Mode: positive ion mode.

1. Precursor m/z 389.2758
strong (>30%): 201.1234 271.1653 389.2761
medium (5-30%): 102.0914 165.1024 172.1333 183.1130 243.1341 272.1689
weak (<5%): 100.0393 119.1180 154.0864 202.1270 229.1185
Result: C18H37N4O5+; most likely C18H36N4O5 as [M+H]+. No structure assigned. It comes off at 2.2 min.
Candidates for C18H36N4O5 [M+H]+, with the chance of each: CCCC(=O)N(O)CCCCCNC(=O)CCC(=O)N(O)CCCCCN: 0.52; not listed: 0.48
Peak formulas, by exact mass: 389.2761 precursor; 271.1653 C13H23N2O4+; 243.1341 C11H19N2O4+; 183.1130 C9H15N2O2+; 172.1333 C9H18NO2+; 165.1024 C9H13N2O+; 154.0864 C8H12NO2+; 119.1180 C5H15N2O+; 102.0914 C5H12NO+

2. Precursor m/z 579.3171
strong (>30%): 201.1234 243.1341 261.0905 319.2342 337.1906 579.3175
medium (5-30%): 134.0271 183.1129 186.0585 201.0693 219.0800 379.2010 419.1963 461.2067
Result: Unknown. It comes off at 2.2 min.

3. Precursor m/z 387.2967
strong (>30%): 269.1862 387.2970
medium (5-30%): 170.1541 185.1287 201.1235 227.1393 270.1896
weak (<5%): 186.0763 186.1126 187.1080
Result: Formula candidates: C19H39N4O4+ (88% of fragment height). If right, neutral C19H38N4O4, [M+H]+. Under C19H39N4O4+: assigned ions: 269.1862 C14H25N2O3+, 227.1393 C11H19N2O3+, 185.1287 C9H17N2O2+, 170.1541 C10H20NO+. It comes off at 2.3 min.

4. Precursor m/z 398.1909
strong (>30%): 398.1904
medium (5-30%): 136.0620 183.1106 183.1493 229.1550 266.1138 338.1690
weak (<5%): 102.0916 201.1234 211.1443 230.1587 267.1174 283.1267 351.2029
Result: C16H29N3NaO7+; most likely C16H29N3O7 as [M+Na]+. No structure assigned. This ion alone may not settle the call. It comes off at 2.4 min.
Peak formulas, by exact mass: 398.1904 precursor; 338.1690 C14H25N3NaO5+ (C2H4O2 lost); 283.1267 C11H20N2NaO5+; 229.1550 C11H21N2O3+; 211.1443 C11H19N2O2+; 183.1493 C10H19N2O+; 183.1106 C7H16N2NaO2+; 102.0916 C5H12NO+

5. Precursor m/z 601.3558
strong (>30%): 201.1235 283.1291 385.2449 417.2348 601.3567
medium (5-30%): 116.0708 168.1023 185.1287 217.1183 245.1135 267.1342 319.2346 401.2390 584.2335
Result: [M+H]+ of C27H48N6O9, probably deferrioxamine E, O=C1CCC(O)=NCCCCCN(O)C(=O)CCC(O)=NCCCCCN(O)C(=O)CCC(O)=NCCCCCN1O. Class: Macrolactams. It comes off at 2.4 min.
Candidates for C27H48N6O9 [M+H]+, with the chance of each: deferrioxamine E, O=C1CCC(O)=NCCCCCN(O)C(=O)CCC(O)=NCCCCCN(O)C(=O)CCC(O)=NCCCCCN1O: 0.77; not listed: 0.23
Peak formulas, by exact mass: 601.3567 precursor; 417.2348 C18H33N4O7+; 401.2390 C18H33N4O6+; 319.2346 C14H31N4O4+; 217.1183 C9H17N2O4+; 185.1287 C9H17N2O2+; 168.1023 C9H14NO2+; 116.0708 C5H10NO2+

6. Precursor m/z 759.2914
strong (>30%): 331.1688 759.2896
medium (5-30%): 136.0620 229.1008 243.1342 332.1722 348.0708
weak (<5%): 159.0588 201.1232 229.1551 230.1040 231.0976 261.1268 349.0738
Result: C29H52NaO21+; most likely C29H52O21 as [M+Na]+. No structure assigned. This ion alone may not settle the call. It comes off at 2.5 min.
Peak formulas, by exact mass: 759.2896 precursor; 331.1688 C23H23O2+; 243.1342 C14H20NaO2+; 229.1551 C14H22NaO+; 229.1008 C18H13+

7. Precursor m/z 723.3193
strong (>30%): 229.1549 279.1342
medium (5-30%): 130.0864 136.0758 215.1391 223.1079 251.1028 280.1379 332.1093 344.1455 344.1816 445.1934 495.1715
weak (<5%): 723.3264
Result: Low-mass fragments fit 136.0758 C8H10NO+, 130.0864 C6H12NO2+. It comes off at 2.6 min.

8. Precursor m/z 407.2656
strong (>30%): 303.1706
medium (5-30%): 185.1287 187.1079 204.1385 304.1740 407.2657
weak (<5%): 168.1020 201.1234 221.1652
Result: Ion formula probably C21H35N4O4+. This ion alone may not settle the call. It comes off at 2.6 min.
Peak formulas, by exact mass: 407.2657 precursor; 303.1706 C17H23N2O3+; 204.1385 C13H18NO+; 187.1079 C8H15N2O3+; 185.1287 C9H17N2O2+

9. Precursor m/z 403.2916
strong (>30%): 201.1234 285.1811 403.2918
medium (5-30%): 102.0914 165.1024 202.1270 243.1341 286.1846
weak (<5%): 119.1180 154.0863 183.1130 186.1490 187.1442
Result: Formula candidates: C19H39N4O5+ (89% of fragment height). If right, neutral C19H38N4O5, [M+H]+. Under C19H39N4O5+: assigned ions: 285.1811 C14H25N2O4+, 243.1341 C11H19N2O4+, 186.1490 C10H20NO2+, 165.1024 C9H13N2O+, 102.0914 C5H12NO+. It comes off at 2.6 min.

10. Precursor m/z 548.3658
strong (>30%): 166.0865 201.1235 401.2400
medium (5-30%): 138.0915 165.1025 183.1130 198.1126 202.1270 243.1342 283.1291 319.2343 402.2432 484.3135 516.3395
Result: C25H50N5O8+; most likely C25H49N5O8 as [M+H]+. No structure assigned. It comes off at 2.6 min.
Peak formulas, by exact mass: 516.3395 C24H46N5O7+ (CH4O lost); 484.3135 C23H42N5O6+ (C2H8O2 lost); 401.2400 C18H33N4O6+; 319.2343 C14H31N4O4+; 283.1291 C13H19N2O5+; 243.1342 C11H19N2O4+; 198.1126 C10H16NO3+; 183.1130 C9H15N2O2+; 166.0865 C9H12NO2+; 165.1025 C9H13N2O+; 138.0915 C8H12NO+

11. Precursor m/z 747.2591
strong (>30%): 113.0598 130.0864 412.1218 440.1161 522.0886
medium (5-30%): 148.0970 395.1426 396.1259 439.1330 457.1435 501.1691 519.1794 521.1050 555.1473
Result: Low-mass fragments fit 148.0970 C6H14NO3+, 130.0864 C6H12NO2+, 113.0598 C6H9O2+. Formula candidates: C35H43N2O16+ (100% of fragment height). It comes off at 2.7 min.

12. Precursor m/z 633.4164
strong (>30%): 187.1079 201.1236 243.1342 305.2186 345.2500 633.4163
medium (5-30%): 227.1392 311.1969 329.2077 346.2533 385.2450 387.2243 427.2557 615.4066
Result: Losses from the precursor: H2O to 615.4066. It comes off at 2.8 min.

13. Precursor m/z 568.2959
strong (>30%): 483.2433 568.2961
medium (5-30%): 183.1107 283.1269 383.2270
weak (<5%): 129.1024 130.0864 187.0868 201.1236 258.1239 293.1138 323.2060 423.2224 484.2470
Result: C24H43N5NaO9+; most likely C24H43N5O9 as [M+Na]+. No structure assigned. Class: Fatty Acyls. This ion alone may not settle the call. It comes off at 2.8 min.
Peak formulas, by exact mass: 568.2961 precursor; 283.1269 C11H20N2NaO5+; 258.1239 C14H16N3O2+; 187.0868 C11H11N2O+; 183.1107 C7H16N2NaO2+; 130.0864 C6H12NO2+; 129.1024 C6H13N2O+

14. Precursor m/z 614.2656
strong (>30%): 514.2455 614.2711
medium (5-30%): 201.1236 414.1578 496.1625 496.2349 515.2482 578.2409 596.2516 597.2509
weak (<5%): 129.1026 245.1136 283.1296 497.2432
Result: Formula candidates: C36H35F3N3O3+ (95% of fragment height); C38H36N3O5+ (89% of fragment height). If right, neutral C36H34F3N3O3, [M+H]+. Under C36H35F3N3O3+: peaks explained: 596.2516 C36H33F3N3O2+, 578.2409 C36H31F3N3O+, 514.2455 C32H31F3N3+, 496.1625 C30H21F3N3O+, 414.1578 C28H20N3O+, 129.1026 C6H13N2O+. It comes off at 2.8 min.

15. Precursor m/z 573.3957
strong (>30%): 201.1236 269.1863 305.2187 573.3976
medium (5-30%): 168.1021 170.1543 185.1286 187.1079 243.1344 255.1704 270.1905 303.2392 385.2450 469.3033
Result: Low-mass fragments fit 170.1543 C10H20NO+. It comes off at 2.8 min.

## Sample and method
Organism or sample type: Streptomyces sp.
Acquired on: Q Exactive
Study design: Culture extracts of about 100 Streptomyces strains grown on ISP-2 agar medium were profiled by untargeted LC-MS/MS to expand public MS/MS data on actinomycete natural products. The design is a survey of many strains, with no treatment comparison.
This injection: extract: methanol; method: C18 reversed phase, positive mode DDA, Q Exactive; time: 14 days; medium: ISP-2 agar; material: culture extract
Title: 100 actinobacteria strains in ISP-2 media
